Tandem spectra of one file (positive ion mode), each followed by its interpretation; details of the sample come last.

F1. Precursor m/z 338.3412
69.070/9 C5H9+
71.085/3 C5H11+
81.070/7 C6H9+
83.085/21 C6H11+
85.101/4 C6H13+
86.060/3 C4H8NO+
93.070/7 C7H9+
95.085/10 C7H11+
97.065/8 C6H9O+
97.101/17 C7H13+
100.076/6 C5H10NO+
107.086/7 C8H11+
109.101/6 C8H13+
111.081/6 C7H11O+
111.117/6 C8H15+
114.091/6 C6H12NO+
121.101/5 C9H13+
123.117/4 C9H15+
125.096/3 C8H13O+
128.108/5 C7H14NO+
135.117/5 C10H15+
142.122/3 C8H16NO+
149.133/5 C11H17+
303.305/6 C22H39+
321.315/19 C22H41O+
338.342/100 C22H44NO+ (precursor)
What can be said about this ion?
Likely formula C22H43NO ([M+H]+, ion C22H44NO+). Class: Fatty Acyls. Estimated probability 0.95. RT 18.7 min.

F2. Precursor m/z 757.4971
83.086/5 C6H11+
86.060/4
105.070/6 C8H9+
176.993/4 C3H7NaO5P+
195.003/100 C3H9NaO6P+
757.498/47 C39H75NaO10P+ (precursor)
Annotation?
Tentative composition C39H75NaO10P+. RT 18.9 min.

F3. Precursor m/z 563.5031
69.070/7 C5H9+
71.085/5 C5H11+
81.070/13 C6H9+
83.086/9 C6H11+
85.101/7 C6H13+
93.070/6 C7H9+
95.085/18 C7H11+
97.101/7 C7H13+
107.086/4 C8H11+
109.101/9 C8H13+
121.101/6 C9H13+
563.503/100 C36H67O4+ (precursor)
Annotation?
Tentative composition C36H67O4+. Estimated probability 0.63. RT 18.9 min.

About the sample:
Species: Burkholderia cenocepacia
Acquired on: impact II
Strain: J2315
Extract: ethyl acetate
Method: positive mode, impact II
Medium: M9 minimal medium
Data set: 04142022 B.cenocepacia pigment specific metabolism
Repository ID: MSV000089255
